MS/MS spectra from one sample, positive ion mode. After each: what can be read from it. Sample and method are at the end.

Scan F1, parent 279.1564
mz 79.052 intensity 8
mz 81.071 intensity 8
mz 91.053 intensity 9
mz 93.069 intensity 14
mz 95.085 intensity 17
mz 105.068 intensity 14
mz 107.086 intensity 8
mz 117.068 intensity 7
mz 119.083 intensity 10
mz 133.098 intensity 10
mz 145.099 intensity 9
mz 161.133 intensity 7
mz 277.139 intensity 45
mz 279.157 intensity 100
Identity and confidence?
Ion formula probably C16H23O4+. A better scan would help confirm this. It comes off at 244 s.
Fragment ions: 279.157 C16H23O4+ (precursor); 161.133 C12H17+; 145.099 C11H13+; 133.098 C10H13+; 119.083 C9H11+; 117.068 C9H9+; 107.086 C8H11+; 105.068 C8H9+; 95.085 C7H11+; 93.069 C7H9+; 91.053 C7H7+; 81.071 C6H9+

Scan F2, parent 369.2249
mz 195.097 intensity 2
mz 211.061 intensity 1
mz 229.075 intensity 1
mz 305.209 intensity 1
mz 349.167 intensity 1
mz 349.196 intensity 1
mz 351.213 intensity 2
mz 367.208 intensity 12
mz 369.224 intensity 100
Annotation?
Likely formula C18H34O6 ([M+Na]+, ion C18H34NaO6+). It comes off at 220 s.

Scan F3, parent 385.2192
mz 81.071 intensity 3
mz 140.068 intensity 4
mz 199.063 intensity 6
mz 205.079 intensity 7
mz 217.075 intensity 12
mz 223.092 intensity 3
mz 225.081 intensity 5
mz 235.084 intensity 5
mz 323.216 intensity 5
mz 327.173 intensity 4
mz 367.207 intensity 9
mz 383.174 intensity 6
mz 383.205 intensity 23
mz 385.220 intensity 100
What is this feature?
Precursor loses H2O to 367.207. Small ions: 81.071 C6H9+. It comes off at 190 s.

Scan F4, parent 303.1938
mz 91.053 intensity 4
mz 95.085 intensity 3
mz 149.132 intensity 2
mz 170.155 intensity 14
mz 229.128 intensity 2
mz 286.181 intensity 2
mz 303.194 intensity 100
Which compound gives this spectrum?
Small ions: 170.155 C10H20NO+, 149.132 C11H17+. Candidate ion formulas, none certain: C14H27N2O5+ (89% of fragment height). It comes off at 286 s.

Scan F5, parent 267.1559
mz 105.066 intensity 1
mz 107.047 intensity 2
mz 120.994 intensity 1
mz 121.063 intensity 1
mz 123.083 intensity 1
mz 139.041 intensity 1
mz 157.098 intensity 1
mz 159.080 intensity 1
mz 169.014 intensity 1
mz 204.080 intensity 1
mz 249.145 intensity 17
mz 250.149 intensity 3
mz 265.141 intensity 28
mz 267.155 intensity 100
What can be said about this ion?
Composition C13H24NaO4+; not identified further. It comes off at 206 s.

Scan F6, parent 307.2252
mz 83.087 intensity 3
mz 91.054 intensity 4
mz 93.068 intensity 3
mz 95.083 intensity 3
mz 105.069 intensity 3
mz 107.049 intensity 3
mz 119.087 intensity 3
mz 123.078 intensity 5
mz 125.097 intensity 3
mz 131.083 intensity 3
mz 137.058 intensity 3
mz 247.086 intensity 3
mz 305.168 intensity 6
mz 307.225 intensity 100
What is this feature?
Ion formula probably C19H31O3+. This spectrum alone may not be enough to confirm it. It comes off at 288 s.
Fragment ions: 307.225 C19H31O3+ (precursor); 137.058 C8H9O2+; 131.083 C10H11+; 125.097 C8H13O+; 123.078 C8H11O+; 119.087 C9H11+; 107.049 C7H7O+; 105.069 C8H9+; 95.083 C7H11+; 93.068 C7H9+; 91.054 C7H7+

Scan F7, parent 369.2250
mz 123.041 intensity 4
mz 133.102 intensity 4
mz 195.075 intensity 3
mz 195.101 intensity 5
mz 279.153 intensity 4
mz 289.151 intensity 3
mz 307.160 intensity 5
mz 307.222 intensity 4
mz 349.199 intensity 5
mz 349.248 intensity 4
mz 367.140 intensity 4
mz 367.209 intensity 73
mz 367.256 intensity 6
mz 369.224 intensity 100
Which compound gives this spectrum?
Ion formula probably C18H34NaO6+. This ion alone may not settle the call. It comes off at 246 s.

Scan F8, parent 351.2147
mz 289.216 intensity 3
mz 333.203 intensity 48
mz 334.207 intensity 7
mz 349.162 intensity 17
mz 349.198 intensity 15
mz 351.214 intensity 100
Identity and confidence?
Ion formula probably C20H31O5+. A better scan would help confirm this. It comes off at 249 s.
Fragment ions: 351.214 C20H31O5+ (precursor); 333.203 C20H29O4+; 289.216 C19H29O2+

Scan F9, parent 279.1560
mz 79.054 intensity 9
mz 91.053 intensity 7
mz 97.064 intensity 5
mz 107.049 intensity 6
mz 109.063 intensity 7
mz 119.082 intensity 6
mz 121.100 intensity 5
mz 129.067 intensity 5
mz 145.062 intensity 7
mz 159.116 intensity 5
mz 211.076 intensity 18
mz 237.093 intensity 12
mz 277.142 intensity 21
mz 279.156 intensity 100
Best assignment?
Ion formula probably C16H23O4+. A better scan would help confirm this. It comes off at 231 s.

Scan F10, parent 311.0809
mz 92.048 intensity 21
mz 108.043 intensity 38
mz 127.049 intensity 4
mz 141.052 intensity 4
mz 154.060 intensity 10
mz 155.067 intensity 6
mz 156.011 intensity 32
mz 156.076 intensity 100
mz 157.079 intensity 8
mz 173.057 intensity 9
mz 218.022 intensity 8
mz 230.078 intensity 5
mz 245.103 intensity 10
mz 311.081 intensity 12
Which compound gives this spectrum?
Likely Sulfadimethoxine, COc1cc(NS(=O)(=O)c2ccc(N)cc2)nc(OC)n1 (C12H14N4O4S, [M+H]+). It comes off at 234 s.
Candidates for C12H14N4O4S [M+H]+, with the chance of each: Sulfadimethoxine, COc1cc(NS(=O)(=O)c2ccc(N)cc2)nc(OC)n1, p=79%; sulphamoprine, COc1cc(OC)nc(NS(=O)(=O)c2ccc(N)cc2)n1, p=9%; Sulfadoxine, COc1ncnc(NS(=O)(=O)c2ccc(N)cc2)c1OC, p=5%; not listed, p=7%
Fragment ions: 311.081 C12H15N4O4S+ (precursor); 245.103 C12H13N4O2+; 218.022 C6H8N3O4S+ (*S(=O)(=O)Nc1cc(OC)nc(OC)n1); 156.076 C6H10N3O2+ (*Nc1cc(OC)nc(OC)n1); 156.011 C6H6NO2S+ (*S(=O)(=O)c1ccc(N)cc1); 154.060 C6H8N3O2+ (*Nc1cc(OC)nc(OC)n1); 127.049 C5H7N2O2+; 108.043 C6H6NO+; 92.048 C6H6N+ (*c1ccc(N)cc1)

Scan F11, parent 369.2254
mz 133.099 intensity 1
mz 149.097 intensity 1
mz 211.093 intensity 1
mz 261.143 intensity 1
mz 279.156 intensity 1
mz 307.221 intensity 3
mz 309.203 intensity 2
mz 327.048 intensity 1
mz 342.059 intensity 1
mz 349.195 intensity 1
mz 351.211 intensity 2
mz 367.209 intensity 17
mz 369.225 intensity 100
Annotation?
Likely formula C18H34O6 ([M+Na]+, ion C18H34NaO6+). It comes off at 251 s.

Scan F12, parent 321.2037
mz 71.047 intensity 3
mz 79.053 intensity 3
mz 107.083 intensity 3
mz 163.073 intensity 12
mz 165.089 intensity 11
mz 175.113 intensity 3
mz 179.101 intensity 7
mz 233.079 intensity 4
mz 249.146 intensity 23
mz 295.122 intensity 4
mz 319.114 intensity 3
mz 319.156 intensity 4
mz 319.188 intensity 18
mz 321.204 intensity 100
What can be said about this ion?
Tentatively 5'-Carboxy-alpha-chromanol, Cc1c(C)c2c(c(C)c1O)CCC(C)(CCCC(C)C(=O)O)O2 (C19H28O4, [M+H]+). A better scan would help confirm this. It comes off at 245 s.
Candidates for C19H28O4 [M+H]+, with the chance of each: 5'-Carboxy-alpha-chromanol, Cc1c(C)c2c(c(C)c1O)CCC(C)(CCCC(C)C(=O)O)O2, p=51%; Cc1c(C)c2c(c(C)c1O)CCC(C)(CCC(=O)OC(C)C)O2, p=3%; not listed, p=46%
Fragment ions: 321.204 C19H29O4+ (precursor); 249.146 C15H21O3+; 165.089 C10H13O2+; 163.073 C10H11O2+; 107.083 C8H11+; 79.053 C6H7+; 71.047 C4H7O+

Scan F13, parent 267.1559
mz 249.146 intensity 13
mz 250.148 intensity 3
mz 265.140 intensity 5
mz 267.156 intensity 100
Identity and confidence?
[M+Na]+ of C13H24O4; a weak lead is Brassylic acid, O=C(O)CCCCCCCCCCCC(=O)O or something close to it. It comes off at 204 s.
Candidates for C13H24O4 [M+Na]+, with the chance of each: Brassylic acid, O=C(O)CCCCCCCCCCCC(=O)O, p=41%; 7-Megastigmene-3,5,6,9-tetraol, CC(O)C=CC1(O)C(C)(C)CC(O)CC1(C)O, p=3%; not listed, p=56%
Fragment ions: 267.156 C13H24NaO4+ (precursor); 249.146 C13H22NaO3+

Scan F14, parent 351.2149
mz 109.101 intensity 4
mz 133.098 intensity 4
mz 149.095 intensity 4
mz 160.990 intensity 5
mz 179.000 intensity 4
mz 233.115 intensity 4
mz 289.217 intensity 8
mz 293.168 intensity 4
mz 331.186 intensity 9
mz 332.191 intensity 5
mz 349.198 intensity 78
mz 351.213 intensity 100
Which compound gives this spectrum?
Ion formula probably C18H32NaO5+. A better scan would help confirm this. It comes off at 266 s.

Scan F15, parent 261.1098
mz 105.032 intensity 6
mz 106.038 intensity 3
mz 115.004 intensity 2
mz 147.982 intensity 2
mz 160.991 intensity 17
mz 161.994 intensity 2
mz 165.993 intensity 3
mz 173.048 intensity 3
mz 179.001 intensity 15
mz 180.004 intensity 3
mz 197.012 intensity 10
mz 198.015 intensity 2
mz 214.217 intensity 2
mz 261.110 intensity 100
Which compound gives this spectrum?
Probably not a sample metabolite as such: calcium adduct ion, CaC10H23NO2S+. It comes off at 267 s.

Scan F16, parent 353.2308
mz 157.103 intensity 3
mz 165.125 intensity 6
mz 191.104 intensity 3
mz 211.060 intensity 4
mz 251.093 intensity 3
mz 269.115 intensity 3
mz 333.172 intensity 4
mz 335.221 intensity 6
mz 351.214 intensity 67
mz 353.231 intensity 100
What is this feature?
Ion formula probably C18H34NaO5+. A better scan would help confirm this. It comes off at 290 s.

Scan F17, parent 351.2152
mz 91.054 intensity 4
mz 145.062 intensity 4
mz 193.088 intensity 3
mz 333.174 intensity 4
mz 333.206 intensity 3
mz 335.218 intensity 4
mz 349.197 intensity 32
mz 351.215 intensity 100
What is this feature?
Ion formula probably C18H32NaO5+. A better scan would help confirm this. It comes off at 283 s.

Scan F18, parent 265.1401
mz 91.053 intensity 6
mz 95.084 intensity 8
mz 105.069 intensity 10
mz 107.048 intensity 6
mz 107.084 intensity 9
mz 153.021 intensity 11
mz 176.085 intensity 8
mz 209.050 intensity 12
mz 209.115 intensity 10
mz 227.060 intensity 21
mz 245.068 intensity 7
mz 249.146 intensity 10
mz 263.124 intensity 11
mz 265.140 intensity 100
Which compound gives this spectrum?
No annotation. It comes off at 215 s.

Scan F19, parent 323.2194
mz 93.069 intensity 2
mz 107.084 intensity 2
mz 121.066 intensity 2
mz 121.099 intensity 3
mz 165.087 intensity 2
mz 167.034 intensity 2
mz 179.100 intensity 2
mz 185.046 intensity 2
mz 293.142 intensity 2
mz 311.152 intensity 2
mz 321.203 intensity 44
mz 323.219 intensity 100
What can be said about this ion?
Candidate ion formulas, none certain: C14H31N2O6+ (71% of fragment height). It comes off at 251 s.

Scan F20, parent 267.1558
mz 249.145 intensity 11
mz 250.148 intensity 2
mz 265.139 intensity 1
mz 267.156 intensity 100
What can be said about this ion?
[M+Na]+ of C13H24O4; a weak lead is Brassylic acid, O=C(O)CCCCCCCCCCCC(=O)O or something close to it. It comes off at 207 s.
Candidates for C13H24O4 [M+Na]+, with the chance of each: Brassylic acid, O=C(O)CCCCCCCCCCCC(=O)O, p=41%; 7-Megastigmene-3,5,6,9-tetraol, CC(O)C=CC1(O)C(C)(C)CC(O)CC1(C)O, p=3%; not listed, p=56%
Fragment ions: 267.156 C13H24NaO4+ (precursor); 249.145 C13H22NaO3+

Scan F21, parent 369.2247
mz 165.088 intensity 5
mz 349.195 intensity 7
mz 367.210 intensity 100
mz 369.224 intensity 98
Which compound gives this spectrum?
Likely formula C18H34O6 ([M+Na]+, ion C18H34NaO6+). It comes off at 233 s.

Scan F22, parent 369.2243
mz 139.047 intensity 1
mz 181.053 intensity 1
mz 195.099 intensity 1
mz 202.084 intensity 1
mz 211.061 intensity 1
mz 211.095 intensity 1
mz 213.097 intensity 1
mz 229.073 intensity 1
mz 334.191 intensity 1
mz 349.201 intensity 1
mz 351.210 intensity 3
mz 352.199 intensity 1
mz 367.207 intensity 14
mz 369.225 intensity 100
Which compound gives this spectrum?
Ion formula probably C18H34NaO6+. A better scan would help confirm this. It comes off at 216 s.

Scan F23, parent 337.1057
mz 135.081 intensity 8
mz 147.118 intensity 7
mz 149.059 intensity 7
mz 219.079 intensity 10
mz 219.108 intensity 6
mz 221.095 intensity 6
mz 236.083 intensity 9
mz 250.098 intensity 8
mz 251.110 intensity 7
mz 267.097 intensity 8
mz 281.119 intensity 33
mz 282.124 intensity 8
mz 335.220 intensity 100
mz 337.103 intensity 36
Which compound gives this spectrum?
Composition C18H18NaO5+; not identified further. This ion alone may not settle the call. It comes off at 277 s.

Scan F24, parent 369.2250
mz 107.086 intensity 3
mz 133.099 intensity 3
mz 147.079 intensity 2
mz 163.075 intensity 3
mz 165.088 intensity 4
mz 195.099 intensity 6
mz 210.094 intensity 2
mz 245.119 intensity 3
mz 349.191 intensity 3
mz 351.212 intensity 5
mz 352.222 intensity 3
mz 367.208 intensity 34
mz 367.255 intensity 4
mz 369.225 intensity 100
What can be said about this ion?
Precursor loses H2O to 351.212. Small ions: 107.086 C8H11+. Candidate ion formulas, none certain: C15H33N2O8+ (80% of fragment height). It comes off at 241 s.

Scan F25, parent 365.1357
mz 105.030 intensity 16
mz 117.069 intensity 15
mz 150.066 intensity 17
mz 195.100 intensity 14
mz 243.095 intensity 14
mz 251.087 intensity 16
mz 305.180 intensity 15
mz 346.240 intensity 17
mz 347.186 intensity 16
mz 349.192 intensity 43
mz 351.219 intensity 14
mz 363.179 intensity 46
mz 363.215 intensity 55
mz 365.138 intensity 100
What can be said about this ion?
Composition C20H22NaO5+; not identified further. This ion alone may not settle the call. It comes off at 240 s.

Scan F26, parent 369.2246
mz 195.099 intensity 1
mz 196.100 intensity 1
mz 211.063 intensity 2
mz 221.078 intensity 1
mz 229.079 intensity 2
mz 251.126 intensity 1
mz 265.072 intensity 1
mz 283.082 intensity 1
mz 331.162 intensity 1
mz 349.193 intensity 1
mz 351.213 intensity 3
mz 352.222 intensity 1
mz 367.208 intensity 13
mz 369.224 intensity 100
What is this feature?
Ion formula probably C18H34NaO6+. A better scan would help confirm this. It comes off at 217 s.

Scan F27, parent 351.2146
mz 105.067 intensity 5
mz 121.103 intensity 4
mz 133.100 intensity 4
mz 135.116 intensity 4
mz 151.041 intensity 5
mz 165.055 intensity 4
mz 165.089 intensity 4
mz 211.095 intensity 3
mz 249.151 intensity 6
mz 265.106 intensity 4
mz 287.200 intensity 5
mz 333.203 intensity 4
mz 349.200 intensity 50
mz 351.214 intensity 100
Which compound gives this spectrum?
Ion formula probably C18H32NaO5+. A better scan would help confirm this. It comes off at 281 s.

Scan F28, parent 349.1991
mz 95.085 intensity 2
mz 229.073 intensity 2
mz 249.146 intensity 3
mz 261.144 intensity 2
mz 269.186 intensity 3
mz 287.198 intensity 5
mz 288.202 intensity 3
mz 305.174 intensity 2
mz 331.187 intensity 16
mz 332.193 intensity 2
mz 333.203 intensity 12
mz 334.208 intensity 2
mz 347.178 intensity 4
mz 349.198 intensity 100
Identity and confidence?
Likely formula C18H30O5 ([M+Na]+, ion C18H30NaO5+). This ion alone may not settle the call. It comes off at 252 s.
Fragment ions: 349.198 C18H30NaO5+ (precursor); 331.187 C18H28NaO4+; 287.198 C17H28NaO2+; 269.186 C17H26NaO+; 95.085 C7H11+

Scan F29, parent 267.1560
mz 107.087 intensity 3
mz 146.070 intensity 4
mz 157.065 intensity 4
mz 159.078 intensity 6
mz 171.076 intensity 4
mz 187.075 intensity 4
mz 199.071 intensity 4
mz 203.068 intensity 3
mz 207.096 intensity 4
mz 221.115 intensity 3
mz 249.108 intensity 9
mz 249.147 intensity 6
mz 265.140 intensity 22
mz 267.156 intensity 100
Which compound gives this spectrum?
Ion formula probably C13H24NaO4+. A better scan would help confirm this. It comes off at 190 s.

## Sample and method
Organism or sample type: Homo sapiens
Instrument: maXis
Study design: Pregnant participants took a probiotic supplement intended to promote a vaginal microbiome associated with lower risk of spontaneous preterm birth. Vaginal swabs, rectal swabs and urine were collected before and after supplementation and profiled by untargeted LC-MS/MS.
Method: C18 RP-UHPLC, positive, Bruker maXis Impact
Treatment: before probiotic supplement
Material: rectal swab
Clinical group: pregnant
Study: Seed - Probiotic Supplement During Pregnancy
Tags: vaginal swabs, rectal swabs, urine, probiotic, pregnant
